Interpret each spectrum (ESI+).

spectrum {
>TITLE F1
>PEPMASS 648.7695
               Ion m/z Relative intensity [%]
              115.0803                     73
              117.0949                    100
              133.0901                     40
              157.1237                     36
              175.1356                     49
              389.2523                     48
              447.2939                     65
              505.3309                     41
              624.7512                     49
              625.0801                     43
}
Unassigned. Observed at 9.5 min.

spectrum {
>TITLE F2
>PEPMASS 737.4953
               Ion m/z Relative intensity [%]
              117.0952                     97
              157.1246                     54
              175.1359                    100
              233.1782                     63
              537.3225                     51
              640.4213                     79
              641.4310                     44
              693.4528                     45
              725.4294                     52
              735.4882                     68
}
No annotation. Observed at 8.1 min.

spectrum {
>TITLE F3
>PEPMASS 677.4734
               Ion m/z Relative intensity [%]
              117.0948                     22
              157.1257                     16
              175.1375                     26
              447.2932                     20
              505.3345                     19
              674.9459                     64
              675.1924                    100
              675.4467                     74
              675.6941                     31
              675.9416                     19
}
No confident match or formula. Observed at 10.5 min.

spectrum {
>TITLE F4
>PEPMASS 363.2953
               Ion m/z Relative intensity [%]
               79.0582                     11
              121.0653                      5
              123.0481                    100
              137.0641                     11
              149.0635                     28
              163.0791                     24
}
Candidate ion formulas, none certain: C20H43O3S+, score 0.17. Observed at 7.1 min.

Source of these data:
Sample origin: Mus musculus
MS platform: impact
Study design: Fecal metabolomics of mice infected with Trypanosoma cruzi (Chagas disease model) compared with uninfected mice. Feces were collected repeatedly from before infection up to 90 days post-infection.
Latitude and longitude as deposited: 32.84 N, 117.26 W
Treatment: uninfected control
Material: feces
Time: day 17 post-infection
Infection phase: post
Method: LC-MS C18 positive ESI, maXis Impact
Extract: 50% methanol
Health: healthy
Keywords: Chagas, fecal, Trypanosoma cruzi
